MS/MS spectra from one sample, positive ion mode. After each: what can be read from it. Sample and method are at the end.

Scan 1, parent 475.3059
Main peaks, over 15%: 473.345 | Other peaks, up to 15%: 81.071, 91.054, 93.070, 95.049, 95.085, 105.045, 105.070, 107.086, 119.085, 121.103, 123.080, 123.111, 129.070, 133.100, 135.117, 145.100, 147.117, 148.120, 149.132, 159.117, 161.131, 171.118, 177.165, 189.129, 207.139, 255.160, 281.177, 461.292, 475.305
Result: Best ion formula, uncertain: C28H43O6+. Much of the strong signal is not assigned to this ion. Eluted at 467 s.

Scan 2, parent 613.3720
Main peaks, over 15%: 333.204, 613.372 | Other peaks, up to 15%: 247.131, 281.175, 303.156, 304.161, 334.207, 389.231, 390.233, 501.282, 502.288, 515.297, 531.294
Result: C34H54NaO8+; most likely C34H54O8 as [M+Na]+. No structure assigned. Eluted at 466 s.
Peaks: 613.372 = C34H54NaO8+ precursor | 515.297 = C28H44NaO7+ (C6H10O lost) | 333.204 = C18H30NaO4+ | 303.156 = C16H24NaO4+ | 281.175 = C16H25O4+ | 247.131 = C13H20NaO3+

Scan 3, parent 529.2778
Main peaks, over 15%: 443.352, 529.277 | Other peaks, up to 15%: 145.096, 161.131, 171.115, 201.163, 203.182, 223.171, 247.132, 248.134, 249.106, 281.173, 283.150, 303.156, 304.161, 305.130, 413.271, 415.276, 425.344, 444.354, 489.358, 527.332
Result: Best ion formula, uncertain: C28H42NaO8+. Eluted at 418 s.

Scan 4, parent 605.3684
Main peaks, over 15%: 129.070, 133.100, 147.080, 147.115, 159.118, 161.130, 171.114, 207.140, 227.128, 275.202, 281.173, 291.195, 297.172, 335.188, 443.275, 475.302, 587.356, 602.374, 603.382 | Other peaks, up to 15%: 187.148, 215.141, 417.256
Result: Best ion formula, uncertain: C34H53O9+. This ion alone may not settle the call. Eluted at 464 s.

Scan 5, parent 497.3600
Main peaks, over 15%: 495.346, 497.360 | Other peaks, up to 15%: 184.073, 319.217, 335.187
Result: Best ion formula, uncertain: C30H50NaO4+. Eluted at 423 s.

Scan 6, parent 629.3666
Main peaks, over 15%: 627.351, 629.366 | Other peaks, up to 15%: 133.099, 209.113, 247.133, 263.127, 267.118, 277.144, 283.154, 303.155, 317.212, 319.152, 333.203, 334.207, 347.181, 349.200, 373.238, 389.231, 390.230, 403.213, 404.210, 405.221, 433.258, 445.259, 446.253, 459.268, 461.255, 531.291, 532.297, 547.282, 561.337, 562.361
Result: Best ion formula, uncertain: C34H54NaO9+. Eluted at 446 s.

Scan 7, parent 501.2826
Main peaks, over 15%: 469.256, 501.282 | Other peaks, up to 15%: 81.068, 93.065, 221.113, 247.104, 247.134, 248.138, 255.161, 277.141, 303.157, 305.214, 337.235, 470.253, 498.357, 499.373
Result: Best ion formula, uncertain: C27H42NaO7+. Eluted at 431 s.

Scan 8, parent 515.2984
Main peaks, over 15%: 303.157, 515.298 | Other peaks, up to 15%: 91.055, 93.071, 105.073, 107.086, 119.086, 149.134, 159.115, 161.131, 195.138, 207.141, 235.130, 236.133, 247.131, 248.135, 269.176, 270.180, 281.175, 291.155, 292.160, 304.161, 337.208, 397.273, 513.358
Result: Best ion formula, uncertain: C28H44NaO7+. Eluted at 447 s.
Peaks: 515.298 = C28H44NaO7+ precursor | 397.273 = C26H37O3+ | 303.157 = C16H24NaO4+ | 291.155 = C15H24NaO4+ | 281.175 = C16H25O4+ | 247.131 = C13H20NaO3+ | 235.130 = C12H20NaO3+ | 195.138 = C12H19O2+ | 93.071 = C7H9+

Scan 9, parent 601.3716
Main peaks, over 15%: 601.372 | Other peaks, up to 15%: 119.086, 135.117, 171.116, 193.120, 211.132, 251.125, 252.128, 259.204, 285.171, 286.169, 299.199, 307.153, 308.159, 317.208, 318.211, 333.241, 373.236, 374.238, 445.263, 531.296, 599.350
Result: By mass alone: 135.117 C10H15+, 119.086 C9H11+. No confident formula. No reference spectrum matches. Eluted at 443 s.

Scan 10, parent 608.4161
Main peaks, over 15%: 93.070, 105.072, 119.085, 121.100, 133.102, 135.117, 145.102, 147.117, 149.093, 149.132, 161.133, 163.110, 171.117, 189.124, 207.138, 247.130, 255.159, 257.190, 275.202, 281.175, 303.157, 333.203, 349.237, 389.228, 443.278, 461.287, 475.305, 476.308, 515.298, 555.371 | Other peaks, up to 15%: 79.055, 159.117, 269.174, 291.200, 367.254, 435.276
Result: C34H58NO8+; most likely C34H54O8 as [M+NH4]+. No structure assigned. Eluted at 467 s.

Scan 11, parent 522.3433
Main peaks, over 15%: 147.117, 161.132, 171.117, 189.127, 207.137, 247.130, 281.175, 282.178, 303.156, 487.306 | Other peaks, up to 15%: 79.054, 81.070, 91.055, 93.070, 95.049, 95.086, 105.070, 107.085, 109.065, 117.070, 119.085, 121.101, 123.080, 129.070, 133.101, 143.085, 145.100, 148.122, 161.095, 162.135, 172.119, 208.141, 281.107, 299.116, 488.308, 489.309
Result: Best ion formula, uncertain: C29H48NO7+. This ion alone may not settle the call. Eluted at 451 s.
Peaks: 487.306 = C29H43O6+ (H2O + NH3 lost) | 281.175 = C16H25O4+ | 207.137 = C13H19O2+ | 189.127 = C13H17O+ | 171.117 = C13H15+ | 161.132 = C12H17+ | 161.095 = C11H13O+ | 147.117 = C11H15+ | 145.100 = C11H13+ | 133.101 = C10H13+ | 129.070 = C10H9+ | 123.080 = C8H11O+ | 121.101 = C9H13+ | 119.085 = C9H11+ | 107.085 = C8H11+ | 105.070 = C8H9+ | 95.086 = C7H11+ | 93.070 = C7H9+ | 81.070 = C6H9+ | 79.054 = C6H7+

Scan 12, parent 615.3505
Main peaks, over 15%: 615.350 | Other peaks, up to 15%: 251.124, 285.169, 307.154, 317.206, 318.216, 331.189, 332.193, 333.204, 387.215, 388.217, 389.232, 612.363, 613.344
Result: Best ion formula, uncertain: C33H52NaO9+. Eluted at 437 s.
Peaks: 389.232 = C23H33O5+ | 333.204 = C18H30NaO4+ | 307.154 = C17H23O5+ | 285.169 = C15H25O5+ | 251.124 = C12H20NaO4+

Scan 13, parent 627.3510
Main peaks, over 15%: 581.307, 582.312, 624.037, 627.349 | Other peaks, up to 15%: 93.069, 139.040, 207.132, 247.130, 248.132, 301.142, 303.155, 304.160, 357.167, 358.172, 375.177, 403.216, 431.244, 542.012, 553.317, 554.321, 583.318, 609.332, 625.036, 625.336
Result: Best ion formula, uncertain: C34H52NaO9+. Eluted at 459 s.
Peaks: 627.349 = C34H52NaO9+ precursor | 581.307 = C32H46NaO8+ (C2H6O lost) | 553.317 = C33H45O7+ (CH7NaO2 lost) | 357.167 = C19H26NaO5+ | 303.155 = C16H24NaO4+ | 301.142 = C16H22NaO4+ | 247.130 = C13H20NaO3+

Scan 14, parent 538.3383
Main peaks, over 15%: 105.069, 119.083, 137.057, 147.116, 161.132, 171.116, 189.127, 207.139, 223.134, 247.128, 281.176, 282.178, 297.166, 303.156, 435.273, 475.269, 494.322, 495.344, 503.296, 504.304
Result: By mass alone: 171.116 C13H15+, 161.132 C12H17+, 105.069 C8H9+. No confident formula. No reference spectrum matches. Eluted at 430 s.

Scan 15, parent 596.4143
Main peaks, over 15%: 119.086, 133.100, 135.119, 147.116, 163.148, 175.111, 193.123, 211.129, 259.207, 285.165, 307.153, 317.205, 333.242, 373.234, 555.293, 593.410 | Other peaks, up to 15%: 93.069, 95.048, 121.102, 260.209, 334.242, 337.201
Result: By mass alone: 163.148 C12H19+, 147.116 C11H15+, 119.086 C9H11+, 93.069 C7H9+. No confident formula. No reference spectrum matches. Eluted at 444 s.

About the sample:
Source given for the study: food metagenome
Acquired on: maXis
Study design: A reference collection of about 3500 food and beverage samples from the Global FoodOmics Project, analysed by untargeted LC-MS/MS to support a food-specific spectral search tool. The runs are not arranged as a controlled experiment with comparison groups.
Extract: ethanol
Material: food and beverage
Method: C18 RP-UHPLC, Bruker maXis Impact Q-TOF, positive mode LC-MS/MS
Dataset: Global Foodomics dataset 3500
Repository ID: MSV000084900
